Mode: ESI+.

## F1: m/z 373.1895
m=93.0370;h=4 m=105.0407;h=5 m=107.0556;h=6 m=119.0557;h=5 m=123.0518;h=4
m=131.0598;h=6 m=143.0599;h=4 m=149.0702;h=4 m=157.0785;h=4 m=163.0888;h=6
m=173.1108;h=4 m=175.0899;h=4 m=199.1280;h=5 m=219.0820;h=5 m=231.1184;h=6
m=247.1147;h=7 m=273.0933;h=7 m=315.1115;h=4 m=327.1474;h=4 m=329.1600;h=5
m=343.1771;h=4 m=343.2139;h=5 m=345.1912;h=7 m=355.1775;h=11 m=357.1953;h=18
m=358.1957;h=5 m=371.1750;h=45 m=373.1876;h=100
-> Precursor loses H2O to 355.1775. Low-mass fragments fit 143.0599 C9H7N2+, 131.0598 C8H7N2+. RT 4.0 min.

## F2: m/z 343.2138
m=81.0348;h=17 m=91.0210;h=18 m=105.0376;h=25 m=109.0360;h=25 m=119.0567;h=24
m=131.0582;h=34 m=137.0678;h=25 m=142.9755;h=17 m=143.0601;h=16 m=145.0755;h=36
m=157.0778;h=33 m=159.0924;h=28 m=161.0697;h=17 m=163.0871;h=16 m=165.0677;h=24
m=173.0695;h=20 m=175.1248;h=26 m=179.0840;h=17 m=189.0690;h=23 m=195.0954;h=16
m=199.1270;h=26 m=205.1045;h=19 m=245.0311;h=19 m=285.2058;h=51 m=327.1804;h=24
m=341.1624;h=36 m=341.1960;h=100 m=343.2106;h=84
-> Low-mass fragments fit 145.0755 C9H9N2+, 143.0601 C9H7N2+. RT 3.8 min.

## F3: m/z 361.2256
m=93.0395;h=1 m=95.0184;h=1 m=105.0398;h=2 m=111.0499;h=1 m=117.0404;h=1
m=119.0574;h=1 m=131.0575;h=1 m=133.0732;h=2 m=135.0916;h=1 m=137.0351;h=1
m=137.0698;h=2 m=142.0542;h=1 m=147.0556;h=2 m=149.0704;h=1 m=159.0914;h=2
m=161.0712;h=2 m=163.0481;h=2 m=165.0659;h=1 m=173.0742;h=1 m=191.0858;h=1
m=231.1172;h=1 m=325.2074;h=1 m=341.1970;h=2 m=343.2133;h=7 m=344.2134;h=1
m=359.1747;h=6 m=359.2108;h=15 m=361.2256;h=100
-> Precursor loses H2O to 343.2133. Low-mass fragments fit 159.0914 C10H11N2+, 135.0916 C8H11N2+. Possible markers: 159.0914 (tryptophan immonium). RT 3.4 min.

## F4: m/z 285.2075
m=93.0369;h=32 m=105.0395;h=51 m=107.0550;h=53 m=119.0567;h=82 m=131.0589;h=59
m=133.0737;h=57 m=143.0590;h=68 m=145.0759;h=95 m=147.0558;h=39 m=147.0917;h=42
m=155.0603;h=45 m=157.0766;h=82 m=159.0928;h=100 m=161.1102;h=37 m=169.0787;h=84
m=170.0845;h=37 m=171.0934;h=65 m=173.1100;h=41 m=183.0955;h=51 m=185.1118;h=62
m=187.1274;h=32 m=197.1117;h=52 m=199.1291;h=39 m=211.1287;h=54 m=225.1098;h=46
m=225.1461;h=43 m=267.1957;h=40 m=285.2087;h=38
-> Precursor loses H2O to 267.1957. Low-mass fragments fit 157.0766 C10H9N2+, 147.0917 C9H11N2+, 145.0759 C9H9N2+. RT 4.2 min.

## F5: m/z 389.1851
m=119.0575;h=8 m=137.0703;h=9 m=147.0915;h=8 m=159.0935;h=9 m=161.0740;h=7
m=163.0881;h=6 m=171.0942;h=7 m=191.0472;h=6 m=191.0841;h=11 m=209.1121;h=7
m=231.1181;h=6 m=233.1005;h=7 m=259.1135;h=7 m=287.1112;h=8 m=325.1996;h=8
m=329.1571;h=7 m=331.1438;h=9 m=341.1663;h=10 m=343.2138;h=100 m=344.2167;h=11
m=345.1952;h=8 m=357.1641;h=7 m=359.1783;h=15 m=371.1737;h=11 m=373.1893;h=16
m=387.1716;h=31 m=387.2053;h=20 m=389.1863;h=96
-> Precursor loses H2O to 371.1737. Low-mass fragments fit 147.0915 C9H11N2+. RT 3.4 min.

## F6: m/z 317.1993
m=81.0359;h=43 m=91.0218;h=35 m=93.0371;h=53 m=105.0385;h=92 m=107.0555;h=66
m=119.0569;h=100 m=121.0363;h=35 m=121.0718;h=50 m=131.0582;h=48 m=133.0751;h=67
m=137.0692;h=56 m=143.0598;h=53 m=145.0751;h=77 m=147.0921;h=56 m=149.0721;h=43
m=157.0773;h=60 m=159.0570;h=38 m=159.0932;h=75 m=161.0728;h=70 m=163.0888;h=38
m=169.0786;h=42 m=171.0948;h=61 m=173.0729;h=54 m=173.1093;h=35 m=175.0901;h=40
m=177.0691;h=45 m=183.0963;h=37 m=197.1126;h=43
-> Low-mass fragments fit 147.0921 C9H11N2+. RT 3.8 min.

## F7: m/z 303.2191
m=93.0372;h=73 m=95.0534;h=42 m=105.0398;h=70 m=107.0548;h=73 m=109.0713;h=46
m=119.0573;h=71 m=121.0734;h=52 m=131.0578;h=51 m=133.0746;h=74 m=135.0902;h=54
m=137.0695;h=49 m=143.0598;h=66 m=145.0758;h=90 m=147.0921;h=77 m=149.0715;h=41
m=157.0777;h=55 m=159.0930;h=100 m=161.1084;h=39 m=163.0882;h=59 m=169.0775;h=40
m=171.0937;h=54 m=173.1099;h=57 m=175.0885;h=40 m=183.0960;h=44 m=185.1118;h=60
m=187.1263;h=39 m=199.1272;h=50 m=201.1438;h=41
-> Low-mass fragments fit 147.0921 C9H11N2+, 145.0758 C9H9N2+. RT 4.0 min.

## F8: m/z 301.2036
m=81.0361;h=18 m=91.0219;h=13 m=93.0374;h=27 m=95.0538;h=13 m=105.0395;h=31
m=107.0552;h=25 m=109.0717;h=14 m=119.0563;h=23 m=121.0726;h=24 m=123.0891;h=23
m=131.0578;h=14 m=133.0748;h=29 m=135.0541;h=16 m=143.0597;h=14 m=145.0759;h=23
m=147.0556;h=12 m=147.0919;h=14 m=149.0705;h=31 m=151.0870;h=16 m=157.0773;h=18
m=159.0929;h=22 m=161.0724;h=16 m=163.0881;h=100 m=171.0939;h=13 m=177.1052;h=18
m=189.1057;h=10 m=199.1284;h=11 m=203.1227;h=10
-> Low-mass fragments fit 151.0870 C8H11N2O+, 147.0919 C9H11N2+, 145.0759 C9H9N2+. RT 4.6 min.

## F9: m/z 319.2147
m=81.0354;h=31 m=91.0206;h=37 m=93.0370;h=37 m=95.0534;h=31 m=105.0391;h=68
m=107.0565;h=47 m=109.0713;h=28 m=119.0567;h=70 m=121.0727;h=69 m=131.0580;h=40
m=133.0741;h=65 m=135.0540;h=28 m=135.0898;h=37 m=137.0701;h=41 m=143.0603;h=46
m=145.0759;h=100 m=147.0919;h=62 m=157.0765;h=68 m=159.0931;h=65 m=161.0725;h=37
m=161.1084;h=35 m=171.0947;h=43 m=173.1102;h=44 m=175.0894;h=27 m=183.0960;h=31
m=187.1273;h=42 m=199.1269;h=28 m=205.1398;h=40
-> Low-mass fragments fit 157.0765 C10H9N2+, 147.0919 C9H11N2+, 145.0759 C9H9N2+, 143.0603 C9H7N2+. RT 4.5 min.

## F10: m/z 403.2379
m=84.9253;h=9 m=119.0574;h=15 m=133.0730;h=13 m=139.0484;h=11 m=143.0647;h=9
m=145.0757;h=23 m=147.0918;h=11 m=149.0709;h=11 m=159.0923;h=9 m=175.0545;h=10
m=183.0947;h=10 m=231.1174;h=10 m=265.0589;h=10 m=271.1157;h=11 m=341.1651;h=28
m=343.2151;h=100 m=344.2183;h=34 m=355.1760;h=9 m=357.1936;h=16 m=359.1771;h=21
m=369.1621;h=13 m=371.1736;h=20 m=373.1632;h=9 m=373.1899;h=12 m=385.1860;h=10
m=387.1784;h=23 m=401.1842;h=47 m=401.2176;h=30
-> Precursor loses C2H4O2 to 343.2151. Low-mass fragments fit 147.0918 C9H11N2+, 145.0757 C9H9N2+. RT 3.9 min.

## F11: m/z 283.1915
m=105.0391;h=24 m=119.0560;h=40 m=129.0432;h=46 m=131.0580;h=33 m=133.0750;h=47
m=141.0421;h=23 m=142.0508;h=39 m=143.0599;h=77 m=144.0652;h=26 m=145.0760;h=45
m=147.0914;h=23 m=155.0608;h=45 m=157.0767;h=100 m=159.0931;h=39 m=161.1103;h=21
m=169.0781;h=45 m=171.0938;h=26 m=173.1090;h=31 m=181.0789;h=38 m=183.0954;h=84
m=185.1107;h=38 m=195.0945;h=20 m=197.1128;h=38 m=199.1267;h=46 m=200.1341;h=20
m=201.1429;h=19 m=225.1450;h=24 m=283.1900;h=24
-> Low-mass fragments fit 155.0608 C10H7N2+, 147.0914 C9H11N2+, 145.0760 C9H9N2+, 143.0599 C9H7N2+. RT 3.6 min.

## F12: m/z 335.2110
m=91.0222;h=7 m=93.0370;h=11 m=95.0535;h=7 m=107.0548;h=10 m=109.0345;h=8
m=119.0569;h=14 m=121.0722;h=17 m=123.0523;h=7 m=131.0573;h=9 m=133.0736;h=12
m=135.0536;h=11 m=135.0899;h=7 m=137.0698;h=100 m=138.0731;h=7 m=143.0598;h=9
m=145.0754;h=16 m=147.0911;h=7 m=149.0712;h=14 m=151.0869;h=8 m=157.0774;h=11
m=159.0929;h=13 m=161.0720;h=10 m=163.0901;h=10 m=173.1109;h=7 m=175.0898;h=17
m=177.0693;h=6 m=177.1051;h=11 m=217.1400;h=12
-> Low-mass fragments fit 151.0869 C8H11N2O+, 147.0911 C9H11N2+, 143.0598 C9H7N2+. RT 3.6 min.

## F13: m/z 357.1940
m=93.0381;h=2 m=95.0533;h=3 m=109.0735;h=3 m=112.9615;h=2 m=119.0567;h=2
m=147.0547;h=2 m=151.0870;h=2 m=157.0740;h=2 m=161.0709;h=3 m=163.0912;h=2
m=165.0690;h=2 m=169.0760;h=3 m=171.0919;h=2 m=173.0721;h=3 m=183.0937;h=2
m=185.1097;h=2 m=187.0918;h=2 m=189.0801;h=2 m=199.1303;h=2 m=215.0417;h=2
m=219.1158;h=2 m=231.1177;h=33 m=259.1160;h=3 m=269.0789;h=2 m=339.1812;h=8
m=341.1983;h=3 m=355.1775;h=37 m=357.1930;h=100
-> Tentative formulas, best first: C17H30N2O4P+, score 0.63. The first would be C17H29N2O4P as [M+H]+. Assuming C17H30N2O4P+: fragments: 171.0919 C11H11N2+, 169.0760 C11H9N2+, 165.0690 C13H9+, 161.0709 C9H9N2O+, 157.0740 C3H14N2O3P+, 151.0870 C8H11N2O+, 147.0547 C8H7N2O+. RT 4.1 min.

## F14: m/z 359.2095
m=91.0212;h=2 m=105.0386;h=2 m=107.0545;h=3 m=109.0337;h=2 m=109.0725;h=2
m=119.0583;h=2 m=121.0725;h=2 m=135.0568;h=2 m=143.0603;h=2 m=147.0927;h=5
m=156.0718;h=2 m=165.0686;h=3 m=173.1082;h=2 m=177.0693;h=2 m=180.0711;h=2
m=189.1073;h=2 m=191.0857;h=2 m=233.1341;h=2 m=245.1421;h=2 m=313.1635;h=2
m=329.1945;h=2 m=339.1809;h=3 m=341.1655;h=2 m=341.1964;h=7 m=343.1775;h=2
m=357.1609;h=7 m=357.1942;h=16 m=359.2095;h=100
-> Low-mass fragments fit 143.0603 C9H7N2+. RT 3.4 min.

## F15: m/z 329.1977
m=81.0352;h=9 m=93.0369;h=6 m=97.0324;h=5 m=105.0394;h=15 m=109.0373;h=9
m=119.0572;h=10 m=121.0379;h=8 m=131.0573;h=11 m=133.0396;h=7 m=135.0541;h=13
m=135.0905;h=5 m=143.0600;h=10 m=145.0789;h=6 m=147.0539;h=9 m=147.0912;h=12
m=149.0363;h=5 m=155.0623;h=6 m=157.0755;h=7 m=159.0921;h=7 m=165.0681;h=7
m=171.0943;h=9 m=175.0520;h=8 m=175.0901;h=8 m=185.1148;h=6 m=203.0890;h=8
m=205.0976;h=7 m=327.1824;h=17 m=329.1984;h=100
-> Low-mass fragments fit 159.0921 C10H11N2+, 157.0755 C10H9N2+, 147.0912 C9H11N2+, 143.0600 C9H7N2+. Possible markers: 159.0921 (tryptophan immonium). RT 4.5 min.

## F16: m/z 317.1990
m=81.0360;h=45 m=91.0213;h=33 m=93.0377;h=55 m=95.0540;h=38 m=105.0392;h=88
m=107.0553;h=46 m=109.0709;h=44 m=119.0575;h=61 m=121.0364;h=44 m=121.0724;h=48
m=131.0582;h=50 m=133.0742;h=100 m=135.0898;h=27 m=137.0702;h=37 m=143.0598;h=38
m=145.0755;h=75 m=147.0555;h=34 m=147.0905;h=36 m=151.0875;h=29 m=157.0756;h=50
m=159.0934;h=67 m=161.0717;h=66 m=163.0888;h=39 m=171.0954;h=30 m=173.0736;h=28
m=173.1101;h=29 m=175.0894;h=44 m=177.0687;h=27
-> Low-mass fragments fit 157.0756 C10H9N2+, 145.0755 C9H9N2+. RT 4.5 min.

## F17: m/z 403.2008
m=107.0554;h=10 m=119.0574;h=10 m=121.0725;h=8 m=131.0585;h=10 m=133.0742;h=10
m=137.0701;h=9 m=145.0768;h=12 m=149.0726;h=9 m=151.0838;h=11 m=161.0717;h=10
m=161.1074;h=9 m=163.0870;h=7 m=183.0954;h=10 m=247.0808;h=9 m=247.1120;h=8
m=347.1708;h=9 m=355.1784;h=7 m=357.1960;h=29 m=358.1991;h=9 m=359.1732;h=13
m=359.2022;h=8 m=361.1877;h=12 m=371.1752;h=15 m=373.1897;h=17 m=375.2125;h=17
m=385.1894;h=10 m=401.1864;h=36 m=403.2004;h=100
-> Precursor loses H2O to 385.1894, CH2O to 373.1897. Low-mass fragments fit 161.1074 C10H13N2+. RT 3.3 min.

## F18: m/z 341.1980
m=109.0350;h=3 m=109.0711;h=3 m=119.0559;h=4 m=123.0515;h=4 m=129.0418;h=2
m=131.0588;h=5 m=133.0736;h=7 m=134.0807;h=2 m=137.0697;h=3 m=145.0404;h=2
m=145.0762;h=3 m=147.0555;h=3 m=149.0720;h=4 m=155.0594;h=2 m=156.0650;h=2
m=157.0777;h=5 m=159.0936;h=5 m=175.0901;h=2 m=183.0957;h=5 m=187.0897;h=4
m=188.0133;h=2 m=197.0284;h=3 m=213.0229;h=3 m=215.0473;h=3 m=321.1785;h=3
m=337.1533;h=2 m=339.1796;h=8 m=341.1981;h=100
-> Low-mass fragments fit 145.0762 C9H9N2+, 134.0807 C5H12NO3+. RT 4.5 min.

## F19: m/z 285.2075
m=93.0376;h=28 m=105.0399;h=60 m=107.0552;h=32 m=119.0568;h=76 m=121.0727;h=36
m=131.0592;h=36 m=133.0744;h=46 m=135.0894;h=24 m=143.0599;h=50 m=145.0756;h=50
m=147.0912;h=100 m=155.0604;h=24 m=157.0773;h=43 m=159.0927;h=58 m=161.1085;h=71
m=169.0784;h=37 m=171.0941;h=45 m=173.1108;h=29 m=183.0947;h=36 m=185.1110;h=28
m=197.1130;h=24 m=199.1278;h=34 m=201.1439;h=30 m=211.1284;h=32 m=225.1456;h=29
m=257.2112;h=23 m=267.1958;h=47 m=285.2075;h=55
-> Precursor loses H2O to 267.1958, CO to 257.2112. Low-mass fragments fit 147.0912 C9H11N2+, 145.0756 C9H9N2+, 143.0599 C9H7N2+. RT 3.7 min.

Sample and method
Species: Sarcophyton glaucum
MS platform: maXis
Method: C18 reverse phase, ESI positive, maXis
Setting: marine, 5-30 m depth
Extract: dichloromethane-methanol (1:1)
Material: soft coral, dried
Data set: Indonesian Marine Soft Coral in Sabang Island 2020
Tags: Diterpenoid, Cembrane, Sabang Island
